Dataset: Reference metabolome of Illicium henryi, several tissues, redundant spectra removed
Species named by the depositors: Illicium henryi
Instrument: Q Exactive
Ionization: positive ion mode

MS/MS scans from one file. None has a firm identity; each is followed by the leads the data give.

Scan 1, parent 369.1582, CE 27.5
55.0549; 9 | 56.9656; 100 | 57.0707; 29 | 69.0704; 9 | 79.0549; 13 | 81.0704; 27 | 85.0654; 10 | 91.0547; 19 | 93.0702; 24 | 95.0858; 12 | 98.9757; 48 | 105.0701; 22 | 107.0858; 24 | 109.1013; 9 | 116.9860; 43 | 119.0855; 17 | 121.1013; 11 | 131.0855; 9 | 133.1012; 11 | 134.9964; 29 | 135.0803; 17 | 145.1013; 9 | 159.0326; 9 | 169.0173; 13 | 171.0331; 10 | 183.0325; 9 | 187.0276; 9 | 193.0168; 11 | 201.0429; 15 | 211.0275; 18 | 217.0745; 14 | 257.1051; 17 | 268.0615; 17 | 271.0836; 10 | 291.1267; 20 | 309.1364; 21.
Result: By mass alone: 145.1013 C11H13+, 135.0803 C9H11O+, 133.1012 C10H13+, 131.0855 C10H11+, 121.1013 C9H13+, 119.0855 C9H11+, 109.1013 C8H13+, 107.0858 C8H11+, 105.0701 C8H9+, 95.0858 C7H11+, 93.0702 C7H9+, 91.0547 C7H7+, 85.0654 C5H9O+, 81.0704 C6H9+, 69.0704 C5H9+. Formula: undetermined. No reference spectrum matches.

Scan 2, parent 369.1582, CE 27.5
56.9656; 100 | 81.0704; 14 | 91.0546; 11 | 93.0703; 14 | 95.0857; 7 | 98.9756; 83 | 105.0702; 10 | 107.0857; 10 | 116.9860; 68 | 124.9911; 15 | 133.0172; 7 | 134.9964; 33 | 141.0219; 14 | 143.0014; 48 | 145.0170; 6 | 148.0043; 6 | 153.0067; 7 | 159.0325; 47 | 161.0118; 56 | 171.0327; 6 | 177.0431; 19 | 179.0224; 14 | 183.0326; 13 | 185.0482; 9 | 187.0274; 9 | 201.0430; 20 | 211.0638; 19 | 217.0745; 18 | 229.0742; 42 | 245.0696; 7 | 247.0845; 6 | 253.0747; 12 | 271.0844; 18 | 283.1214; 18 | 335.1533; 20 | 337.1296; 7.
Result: Probably not a sample metabolite as such: calcium adduct ion, CaC17H29O6+. Confidence 0.51.

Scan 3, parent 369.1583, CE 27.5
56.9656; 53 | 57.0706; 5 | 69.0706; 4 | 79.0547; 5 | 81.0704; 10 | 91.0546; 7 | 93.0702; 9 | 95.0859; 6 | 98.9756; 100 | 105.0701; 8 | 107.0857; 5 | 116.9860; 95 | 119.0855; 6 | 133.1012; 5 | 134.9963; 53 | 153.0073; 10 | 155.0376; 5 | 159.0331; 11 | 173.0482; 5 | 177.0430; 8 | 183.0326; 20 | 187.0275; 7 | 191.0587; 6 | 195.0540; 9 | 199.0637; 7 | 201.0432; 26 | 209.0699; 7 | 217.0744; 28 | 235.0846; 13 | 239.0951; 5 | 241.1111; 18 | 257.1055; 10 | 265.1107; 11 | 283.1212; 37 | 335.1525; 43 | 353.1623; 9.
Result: By mass alone: 119.0855 C9H11+, 107.0857 C8H11+, 105.0701 C8H9+, 95.0859 C7H11+, 93.0702 C7H9+, 91.0546 C7H7+, 81.0704 C6H9+. Formula: undetermined. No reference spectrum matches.

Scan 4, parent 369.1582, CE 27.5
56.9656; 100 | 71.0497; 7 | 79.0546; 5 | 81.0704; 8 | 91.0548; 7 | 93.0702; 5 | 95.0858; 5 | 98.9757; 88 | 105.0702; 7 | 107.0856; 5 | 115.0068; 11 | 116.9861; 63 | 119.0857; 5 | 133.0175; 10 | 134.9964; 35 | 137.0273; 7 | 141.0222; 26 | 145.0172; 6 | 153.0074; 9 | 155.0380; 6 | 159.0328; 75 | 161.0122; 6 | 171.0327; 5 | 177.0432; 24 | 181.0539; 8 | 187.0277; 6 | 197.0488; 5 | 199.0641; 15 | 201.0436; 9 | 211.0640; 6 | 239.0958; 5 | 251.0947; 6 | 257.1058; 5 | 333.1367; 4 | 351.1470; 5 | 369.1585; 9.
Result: Probably not a sample metabolite as such: calcium adduct ion, CaC17H29O6+. Confidence 0.51.

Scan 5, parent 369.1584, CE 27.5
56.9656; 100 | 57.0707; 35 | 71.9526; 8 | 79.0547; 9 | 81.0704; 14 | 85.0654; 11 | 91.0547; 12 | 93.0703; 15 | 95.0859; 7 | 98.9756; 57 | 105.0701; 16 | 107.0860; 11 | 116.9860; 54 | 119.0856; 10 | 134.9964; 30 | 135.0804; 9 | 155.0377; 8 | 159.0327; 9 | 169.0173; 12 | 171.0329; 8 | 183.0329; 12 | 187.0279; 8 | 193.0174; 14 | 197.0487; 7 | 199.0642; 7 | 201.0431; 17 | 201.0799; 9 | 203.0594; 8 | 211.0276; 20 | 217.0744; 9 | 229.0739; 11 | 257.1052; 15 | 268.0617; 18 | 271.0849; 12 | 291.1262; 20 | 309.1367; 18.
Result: Mass differences fit C2H4O2 to 309.1367. By mass alone: 135.0804 C9H11O+, 119.0856 C9H11+, 107.0860 C8H11+, 105.0701 C8H9+, 95.0859 C7H11+, 93.0703 C7H9+, 91.0547 C7H7+, 85.0654 C5H9O+, 81.0704 C6H9+, 79.0547 C6H7+. Formula: undetermined. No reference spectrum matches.

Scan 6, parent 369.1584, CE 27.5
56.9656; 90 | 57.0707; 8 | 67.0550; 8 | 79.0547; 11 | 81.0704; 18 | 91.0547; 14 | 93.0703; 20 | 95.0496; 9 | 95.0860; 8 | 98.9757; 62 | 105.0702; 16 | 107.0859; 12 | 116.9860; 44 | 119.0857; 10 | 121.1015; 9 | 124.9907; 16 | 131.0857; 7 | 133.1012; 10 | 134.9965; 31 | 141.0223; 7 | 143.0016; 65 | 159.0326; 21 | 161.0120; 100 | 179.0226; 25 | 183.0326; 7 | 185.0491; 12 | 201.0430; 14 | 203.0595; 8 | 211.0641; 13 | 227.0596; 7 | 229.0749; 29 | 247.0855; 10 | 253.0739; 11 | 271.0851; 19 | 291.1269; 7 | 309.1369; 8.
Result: Probably not a sample metabolite as such: calcium adduct ion, CaC17H29O6+. Confidence 0.51.

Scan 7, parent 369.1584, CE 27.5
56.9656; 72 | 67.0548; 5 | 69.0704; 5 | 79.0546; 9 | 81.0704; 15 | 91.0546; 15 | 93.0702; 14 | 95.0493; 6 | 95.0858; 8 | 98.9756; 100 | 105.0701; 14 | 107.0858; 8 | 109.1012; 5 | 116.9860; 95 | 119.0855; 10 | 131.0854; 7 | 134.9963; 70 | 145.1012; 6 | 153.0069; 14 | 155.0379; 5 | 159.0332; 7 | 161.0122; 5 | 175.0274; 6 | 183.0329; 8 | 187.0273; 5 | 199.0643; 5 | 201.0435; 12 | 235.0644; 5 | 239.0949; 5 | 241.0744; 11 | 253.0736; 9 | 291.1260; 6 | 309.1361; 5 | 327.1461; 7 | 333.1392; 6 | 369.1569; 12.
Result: By mass alone: 145.1012 C11H13+, 131.0854 C10H11+, 119.0855 C9H11+, 107.0858 C8H11+, 105.0701 C8H9+, 95.0858 C7H11+, 95.0493 C6H7O+, 93.0702 C7H9+, 91.0546 C7H7+, 81.0704 C6H9+, 79.0546 C6H7+, 69.0704 C5H9+, 67.0548 C5H7+. Formula: undetermined. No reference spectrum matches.

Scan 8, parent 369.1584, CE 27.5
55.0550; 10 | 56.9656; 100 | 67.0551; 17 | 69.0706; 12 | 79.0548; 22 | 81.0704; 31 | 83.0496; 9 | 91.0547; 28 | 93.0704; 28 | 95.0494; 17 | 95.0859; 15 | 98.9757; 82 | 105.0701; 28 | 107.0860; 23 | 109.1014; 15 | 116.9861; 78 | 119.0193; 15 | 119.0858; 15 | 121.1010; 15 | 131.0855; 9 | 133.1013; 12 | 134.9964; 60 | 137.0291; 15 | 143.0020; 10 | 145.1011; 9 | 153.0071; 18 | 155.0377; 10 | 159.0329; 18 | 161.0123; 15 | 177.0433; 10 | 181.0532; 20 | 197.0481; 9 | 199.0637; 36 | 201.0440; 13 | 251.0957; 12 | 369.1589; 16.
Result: By mass alone: 145.1011 C11H13+, 133.1013 C10H13+, 131.0855 C10H11+, 121.1010 C9H13+, 119.0858 C9H11+, 109.1014 C8H13+, 107.0860 C8H11+, 105.0701 C8H9+, 95.0859 C7H11+, 95.0494 C6H7O+, 93.0704 C7H9+, 91.0547 C7H7+, 83.0496 C5H7O+, 81.0704 C6H9+, 79.0548 C6H7+. Formula: undetermined. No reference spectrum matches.

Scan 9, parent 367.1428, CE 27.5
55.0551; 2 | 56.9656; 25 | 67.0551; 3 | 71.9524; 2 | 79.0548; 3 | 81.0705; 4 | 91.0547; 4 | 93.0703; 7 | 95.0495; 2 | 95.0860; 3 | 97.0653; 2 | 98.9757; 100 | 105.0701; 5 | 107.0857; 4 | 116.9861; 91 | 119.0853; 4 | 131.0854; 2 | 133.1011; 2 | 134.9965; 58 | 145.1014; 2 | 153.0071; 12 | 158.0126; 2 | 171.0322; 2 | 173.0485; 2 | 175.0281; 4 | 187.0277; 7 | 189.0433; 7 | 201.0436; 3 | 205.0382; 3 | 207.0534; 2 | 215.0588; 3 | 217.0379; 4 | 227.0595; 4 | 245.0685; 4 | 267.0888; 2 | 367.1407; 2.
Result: By mass alone: 105.0701 C8H9+, 93.0703 C7H9+. Formula: undetermined. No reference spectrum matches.

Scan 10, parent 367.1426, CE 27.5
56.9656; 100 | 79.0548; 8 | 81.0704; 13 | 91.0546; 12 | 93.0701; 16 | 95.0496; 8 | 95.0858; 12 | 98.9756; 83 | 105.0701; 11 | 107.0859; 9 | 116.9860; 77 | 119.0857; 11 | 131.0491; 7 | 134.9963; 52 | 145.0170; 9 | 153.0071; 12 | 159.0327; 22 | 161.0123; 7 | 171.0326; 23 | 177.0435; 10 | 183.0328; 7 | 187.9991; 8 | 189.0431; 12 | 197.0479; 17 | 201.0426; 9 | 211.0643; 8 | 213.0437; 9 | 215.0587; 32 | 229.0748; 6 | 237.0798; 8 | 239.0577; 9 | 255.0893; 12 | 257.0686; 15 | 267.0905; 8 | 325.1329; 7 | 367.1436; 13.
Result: By mass alone: 119.0857 C9H11+, 107.0859 C8H11+, 105.0701 C8H9+, 95.0858 C7H11+, 95.0496 C6H7O+, 93.0701 C7H9+, 91.0546 C7H7+, 81.0704 C6H9+, 79.0548 C6H7+. Formula: undetermined. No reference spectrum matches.

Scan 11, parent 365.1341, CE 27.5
138.0546; 4 | 148.0755; 9 [C9H10NO+] | 166.0497; 8 [C8H8NO3+] | 172.0754; 6 [C11H10NO+] | 174.0916; 6 [C11H12NO+] | 175.0864; 14 [C10H11N2O+] | 176.0703; 16 [C10H10NO2+] | 185.0705; 4 | 189.1026; 7 [C11H13N2O+] | 190.0865; 4 [C11H12NO2+] | 199.0865; 12 [C12H11N2O+] | 200.0701; 8 [C12H10NO2+] | 202.0864; 4 [C12H12NO2+] | 203.0812; 34 [C11H11N2O2+] | 213.1023; 10 [C13H13N2O+] | 214.0863; 5 [C13H12NO2+] | 217.0975; 30 [C12H13N2O2+] | 224.0708; 4 [C14H10NO2+] | 227.0814; 29 [C13H11N2O2+] | 228.0650; 4 | 229.0974; 4 | 235.1070; 7 | 241.0968; 16 [C14H13N2O2+] | 242.0805; 10 | 245.0918; 81 [C13H13N2O3+] | 247.1079; 4 [C13H15N2O3+] | 259.1072; 18 [C14H15N2O3+] | 263.1021; 41 [C13H15N2O4+] | 269.0918; 8 [C15H13N2O3+] | 273.0867; 5 [C14H13N2O4+] | 287.1021; 34 [C15H15N2O4+] | 291.0969; 10 | 305.1125; 100 | 323.1229; 18 | 333.1073; 12 | 365.1337; 99 [C17H21N2O7+ (precursor)].
Result: Likely formula C17H20N2O7 ([M+H]+, ion C17H21N2O7+). Confidence 0.86.

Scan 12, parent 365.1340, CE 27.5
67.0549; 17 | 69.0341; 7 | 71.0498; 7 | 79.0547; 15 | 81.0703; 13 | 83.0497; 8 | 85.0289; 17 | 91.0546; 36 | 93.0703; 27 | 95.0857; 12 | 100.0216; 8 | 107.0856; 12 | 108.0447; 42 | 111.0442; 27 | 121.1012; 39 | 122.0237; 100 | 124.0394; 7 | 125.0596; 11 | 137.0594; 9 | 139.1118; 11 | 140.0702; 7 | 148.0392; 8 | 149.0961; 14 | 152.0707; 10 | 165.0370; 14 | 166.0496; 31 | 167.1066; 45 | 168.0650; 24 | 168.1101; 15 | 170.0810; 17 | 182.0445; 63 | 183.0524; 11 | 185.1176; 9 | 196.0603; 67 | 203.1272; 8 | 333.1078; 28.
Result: Mass differences fit CH4O to 333.1078. Tentative formulas, best first: C17H21N2O7+ (85% of fragment height). The first would be C17H20N2O7 as [M+H]+. Under C17H21N2O7+: assigned ions: 333.1078 C16H17N2O6+, 196.0603 C9H10NO4+, 185.1176 C10H17O3+, 182.0445 C8H8NO4+, 170.0810 C8H12NO3+, 168.0650 C8H10NO3+, 167.1066 C10H15O2+, 166.0496 C8H8NO3+, 152.0707 C8H10NO2+, 149.0961 C10H13O+, 148.0392 C8H6NO2+, 140.0702 C7H10NO2+, 139.1118 C9H15O+, 137.0594 C8H9O2+, 125.0596 C7H9O2+, 124.0394 C6H6NO2+, 122.0237 C6H4NO2+, 121.1012 C9H13+, 111.0442 C6H7O2+, 108.0447 C6H6NO+, 107.0856 C8H11+, 95.0857 C7H11+, 93.0703 C7H9+, 91.0546 C7H7+, 85.0289 C4H5O2+, 83.0497 C5H7O+, 81.0703 C6H9+, 79.0547 C6H7+, 71.0498 C4H7O+, 69.0341 C4H5O+, 67.0549 C5H7+. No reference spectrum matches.

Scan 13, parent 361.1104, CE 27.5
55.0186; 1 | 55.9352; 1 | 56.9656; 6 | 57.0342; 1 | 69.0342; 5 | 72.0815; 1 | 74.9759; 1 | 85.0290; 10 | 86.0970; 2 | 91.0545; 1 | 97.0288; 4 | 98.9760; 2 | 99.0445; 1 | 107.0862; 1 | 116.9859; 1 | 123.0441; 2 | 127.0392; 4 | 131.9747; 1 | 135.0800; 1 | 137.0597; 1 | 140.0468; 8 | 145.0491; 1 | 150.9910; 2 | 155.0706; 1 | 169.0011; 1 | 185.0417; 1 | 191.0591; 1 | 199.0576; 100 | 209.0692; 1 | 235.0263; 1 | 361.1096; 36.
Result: Mass differences fit C6H10O5 to 199.0576. By mass alone: 85.0290 C4H5O2+. Formula: undetermined. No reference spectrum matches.

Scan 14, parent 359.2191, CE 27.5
55.0550; 4 | 67.0549; 7 [C5H7+] | 69.0705; 8 [C5H9+] | 79.0160; 9 [C3H4NaO+] | 79.0546; 8 [C6H7+] | 81.0703; 5 [C6H9+] | 83.0861; 4 | 91.0546; 12 [C7H7+] | 93.0314; 9 [C4H6NaO+] | 93.0702; 19 [C7H9+] | 95.0495; 5 [C6H7O+] | 95.0860; 7 [C7H11+] | 105.0702; 15 [C8H9+] | 107.0856; 18 [C8H11+] | 109.1014; 3 | 117.0697; 3 | 119.0857; 8 [C9H11+] | 121.1007; 4 | 123.1166; 3 | 133.1012; 8 [C10H13+] | 135.1163; 4 [C10H15+] | 143.0856; 3 | 145.1011; 9 [C11H13+] | 149.0954; 3 | 159.0785; 16 [C9H12NaO+] | 161.0936; 100 [C9H14NaO+] | 161.1319; 3 | 164.1178; 3 | 179.0679; 3 | 179.1042; 4 [C9H16NaO2+] | 191.1036; 4 [C10H16NaO2+] | 193.1196; 23 [C10H18NaO2+] | 203.1803; 3 | 331.1862; 5 | 341.2072; 8 | 359.2192; 60 [C20H32NaO4+ (precursor)].
Result: Likely formula C20H32O4 ([M+Na]+, ion C20H32NaO4+). Confidence 0.84.

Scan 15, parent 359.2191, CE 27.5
55.0552; 2 [C4H7+] | 57.0706; 2 [C4H9+] | 67.0549; 7 [C5H7+] | 69.0705; 3 [C5H9+] | 71.0501; 2 [C4H7O+] | 79.0549; 7 [C6H7+] | 81.0704; 10 [C6H9+] | 83.0495; 1 [C5H7O+] | 91.0546; 7 [C7H7+] | 93.0701; 17 [C7H9+] | 95.0861; 7 [C7H11+] | 105.0702; 9 [C8H9+] | 107.0854; 11 [C8H11+] | 109.1013; 5 [C8H13+] | 119.0856; 7 [C9H11+] | 121.1017; 2 [C9H13+] | 131.0852; 2 [C10H11+] | 133.0630; 2 [C7H10NaO+] | 133.1013; 7 [C10H13+] | 135.1170; 4 [C10H15+] | 145.1014; 2 [C11H13+] | 157.1012; 1 [C12H13+] | 159.1166; 2 [C12H15+] | 161.0953; 3 | 170.8332; 1 | 176.8157; 1 | 182.7925; 2 | 207.0984; 1 | 321.9463; 1 | 327.1931; 1 [C19H28NaO3+] | 331.1877; 26 [C18H28NaO4+] | 339.3068; 1 | 359.2194; 100 [C20H32NaO4+ (precursor)].
Result: Likely formula C20H32O4 ([M+Na]+, ion C20H32NaO4+). Confidence 0.79.
